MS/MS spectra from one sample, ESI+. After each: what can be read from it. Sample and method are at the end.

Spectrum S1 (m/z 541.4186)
67.891 (39), 67.895 (42), 68.088 (37), 70.066 (277) "C4H8N+", 83.086 (40) "C6H11+", 89.060 (67), 111.074 (33), 115.087 (1000) "C5H11N2O+", 116.071 (57) "C5H10NO2+", 133.086 (61), 237.221 (58) "C16H29O+", 261.306 (39), 333.290 (75) "C21H37N2O+", 351.299 (209) "C21H39N2O2+", 352.283 (68) "C21H38NO3+", 369.309 (170), 373.192 (48), 429.253 (243), 485.313 (183), 492.690 (37), 523.526 (66).
Which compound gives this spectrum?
C30H57N2O6+; most likely C30H56N2O6 as [M+H]+. No structure assigned. Class: Carboxylic acids and derivatives. (p = 0.90). RT 24.7 min.

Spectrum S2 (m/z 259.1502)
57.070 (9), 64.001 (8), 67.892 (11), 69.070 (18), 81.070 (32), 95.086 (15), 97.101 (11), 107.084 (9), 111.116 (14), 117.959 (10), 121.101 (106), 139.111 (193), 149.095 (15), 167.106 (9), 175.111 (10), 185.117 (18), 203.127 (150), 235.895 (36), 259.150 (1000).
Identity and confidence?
Formula candidates: C11H24NaO5+ 0.21. Low-mass fragments fit 121.101 C9H13+, 97.101 C7H13+, 95.086 C7H11+, 81.070 C6H9+, 69.070 C5H9+. RT 24.8 min.

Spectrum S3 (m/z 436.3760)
168.138 (199) "C10H18NO+", 180.137 (1000) "C11H18NO+", 198.148 (87) "C11H20NO2+", 418.366 (291) "C27H48NO2+".
Which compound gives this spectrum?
Probably Cer 27:3;O2, C27H49NO3, as [M+H]+. (p = 0.80). RT 24.8 min.

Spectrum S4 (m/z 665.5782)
70.065 (176) "C4H8N+", 84.081 (253) "C5H10N+", 115.086 (405) "C5H11N2O+", 116.070 (126) "C5H10NO2+", 129.102 (1000) "C6H13N2O+", 147.112 (110) "C6H15N2O2+", 155.081 (44) "C7H11N2O2+", 173.092 (34), 237.221 (48) "C16H29O+", 333.288 (39), 347.304 (103) "C22H39N2O+", 351.299 (70) "C21H39N2O2+", 352.283 (143) "C21H38NO3+", 365.315 (187) "C22H41N2O2+", 369.309 (38), 383.325 (323) "C22H43N2O3+", 401.336 (124) "C22H45N2O4+", 409.342 (37), 411.356 (53) "C24H47N2O3+", 665.579 (227) "C40H77N2O5+ (precursor)".
Identity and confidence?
C40H77N2O5+; most likely C40H76N2O5 as [M+H]+. No structure assigned. (p = 0.97). RT 24.9 min.
Chance of each structure for C40H76N2O5 [M+H]+: CCCCCCCCC=CCCCCCCCC(=O)OC(CCCCCCCC)CCCCCCCC(=O)NC(CCCN)C(=O)O 7%; CCCCCCCCCCCCCC(CC(=O)NC(CCCN)C(=O)O)OC(=O)CCCCCCCCCC1CC1CCCCCC 6%; CCCCCCCCC=CCCCCCCCC(=O)OC(CCCCCCCCCCCCCC)CC(=O)NC(CCCN)C(=O)O (in silico) 6%; none of these 81%

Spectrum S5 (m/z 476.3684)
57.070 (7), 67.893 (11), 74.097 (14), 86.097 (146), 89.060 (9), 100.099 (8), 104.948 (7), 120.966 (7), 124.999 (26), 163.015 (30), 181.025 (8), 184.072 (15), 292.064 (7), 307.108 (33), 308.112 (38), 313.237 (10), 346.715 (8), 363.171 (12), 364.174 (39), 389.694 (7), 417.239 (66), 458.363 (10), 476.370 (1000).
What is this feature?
Best ion formula, uncertain: C27H51NNaO4+. Another ion of the same compound would help confirm this. RT 24.9 min.

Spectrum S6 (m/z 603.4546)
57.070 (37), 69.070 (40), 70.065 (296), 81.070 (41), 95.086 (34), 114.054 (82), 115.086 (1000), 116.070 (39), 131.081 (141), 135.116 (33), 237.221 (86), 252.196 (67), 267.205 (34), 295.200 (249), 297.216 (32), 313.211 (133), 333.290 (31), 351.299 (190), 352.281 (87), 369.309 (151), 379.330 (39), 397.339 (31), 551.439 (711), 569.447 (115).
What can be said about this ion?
Low-mass fragments fit 131.081 C5H11N2O2+, 115.086 C5H11N2O+, 114.054 C5H8NO2+, 70.065 C4H8N+. Often a marker: 70.065 (proline immonium); isomers are possible. RT 25.0 min.

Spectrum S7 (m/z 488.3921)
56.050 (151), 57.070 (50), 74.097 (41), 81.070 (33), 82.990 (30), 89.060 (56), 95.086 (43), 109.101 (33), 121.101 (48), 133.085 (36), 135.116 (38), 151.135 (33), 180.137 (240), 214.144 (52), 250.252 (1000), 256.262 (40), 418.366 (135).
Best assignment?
Formula candidates: C27H54NO6+ 0.73. If C27H54NO6+: fragment formulas: 250.252 C17H32N+, 214.144 C11H20NO3+, 180.137 C11H18NO+, 121.101 C9H13+, 95.086 C7H11+, 57.070 C4H9+. RT 25.0 min.

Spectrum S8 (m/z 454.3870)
57.070 (31), 71.086 (31), 81.070 (38), 95.086 (36), 168.138 (190) "C10H18NO+", 180.138 (1000) "C11H18NO+", 198.148 (99) "C11H20NO2+", 313.236 (436) "C18H33O4+".
Identity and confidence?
Best ion formula, uncertain: C27H52NO4+. (p = 0.89). RT 25.1 min.

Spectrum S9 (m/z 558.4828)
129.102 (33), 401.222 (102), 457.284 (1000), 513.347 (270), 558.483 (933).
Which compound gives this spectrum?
Composition C34H65NNaO3+; not identified further. Another ion of the same compound would help confirm this. Much of the strong signal is not assigned to this ion. RT 25.1 min.

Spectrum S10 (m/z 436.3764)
168.138 (185) "C10H18NO+", 180.137 (1000) "C11H18NO+", 198.148 (101) "C11H20NO2+", 418.366 (271) "C27H48NO2+".
Annotation?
Probably Cer 27:3;O2, C27H49NO3, as [M+H]+. (p = 0.80). RT 25.2 min.

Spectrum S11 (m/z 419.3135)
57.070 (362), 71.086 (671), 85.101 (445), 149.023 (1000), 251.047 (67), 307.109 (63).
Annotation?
Formula candidates: C26H43O4+ 0.90. If right, neutral C26H42O4, [M+H]+. If C26H43O4+: assigned ions: 149.023 C8H5O3+, 85.101 C6H13+, 71.086 C5H11+, 57.070 C4H9+. RT 25.2 min.

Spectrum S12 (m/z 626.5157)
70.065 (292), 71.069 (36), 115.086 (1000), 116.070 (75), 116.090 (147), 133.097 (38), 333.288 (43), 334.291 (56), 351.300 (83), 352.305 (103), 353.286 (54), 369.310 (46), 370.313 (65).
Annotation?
C36H69N2O6+; most likely C36H68N2O6 as [M+H]+. No structure assigned. The selected precursor is its M+1 isotope peak. (p = 0.81). RT 25.2 min.

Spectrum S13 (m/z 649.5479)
70.065 (285) "C4H8N+", 95.085 (34), 115.086 (1000) "C5H11N2O+", 116.070 (68) "C5H10NO2+", 151.083 (73), 184.073 (147) "C9H12O4+•", 331.273 (43) "C21H35N2O+", 349.283 (82) "C21H37N2O2+", 350.265 (47), 359.303 (44), 367.295 (46) "C21H39N2O3+", 377.314 (81) "C23H41N2O2+", 378.298 (48) "C23H40NO3+", 391.291 (34).
Annotation?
Tentatively CCCCCCC=CCCCCCCCC(=O)OC(C=CCCCCCCCC)CCCCCCC(=O)NC(CCCN)C(=O)O or a related isomer (C39H72N2O5, [M+H]+). (p = 0.52). RT 25.2 min.
Chance of each structure for C39H72N2O5 [M+H]+: CCCCCCC=CCCCCCCCC(=O)OC(C=CCCCCCCCC)CCCCCCC(=O)NC(CCCN)C(=O)O 14%; none of these 86%

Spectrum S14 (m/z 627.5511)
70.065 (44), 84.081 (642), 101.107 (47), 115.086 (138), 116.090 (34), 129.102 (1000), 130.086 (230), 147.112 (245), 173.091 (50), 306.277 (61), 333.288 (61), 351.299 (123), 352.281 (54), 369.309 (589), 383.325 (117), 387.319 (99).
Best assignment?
Low-mass fragments fit 147.112 C6H15N2O2+, 130.086 C6H12NO2+, 129.102 C6H13N2O+, 115.086 C5H11N2O+, 84.081 C5H10N+. Often a marker: 84.081 (lysine or pipecolate immonium); isomers are possible. RT 25.3 min.

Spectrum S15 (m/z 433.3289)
57.070 (710) "C4H9+", 71.086 (1000) "C5H11+", 81.070 (132) "C6H9+", 83.086 (60) "C6H11+", 85.101 (643) "C6H13+", 88.913 (52), 95.112 (59), 97.101 (76) "C7H13+", 107.138 (50), 109.102 (56) "C8H13+", 123.117 (327) "C9H15+", 141.127 (119) "C9H17O+", 149.023 (445) "C8H5O3+", 219.211 (55) "C16H27+", 219.232 (53).
Best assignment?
Tentatively CCCCCCCCCCOC(=O)c1ccccc1C(=O)OCCC(C)CC(C)(C)C or a related isomer (C27H44O4, [M+H]+). Class: Benzene and substituted derivatives. (p = 0.52). RT 25.3 min.

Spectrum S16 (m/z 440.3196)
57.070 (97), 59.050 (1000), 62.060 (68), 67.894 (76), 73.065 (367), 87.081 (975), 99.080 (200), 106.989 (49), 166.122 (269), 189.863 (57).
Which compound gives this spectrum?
Low-mass fragments fit 166.122 C10H16NO+, 99.080 C6H11O+, 87.081 C5H11O+, 73.065 C4H9O+, 62.060 C2H8NO+. RT 25.5 min.

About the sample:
Source: Polaribacter porphyrae
Mass spectrometer: Q Exactive Plus
Preparation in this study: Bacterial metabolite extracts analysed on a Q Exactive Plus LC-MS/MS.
Setting: Wadden Sea isolate
Material: bacterial metabolite extract
Study: microbeMASST submission MPI Bremen
Keywords: Bacteria, Metabolite extract
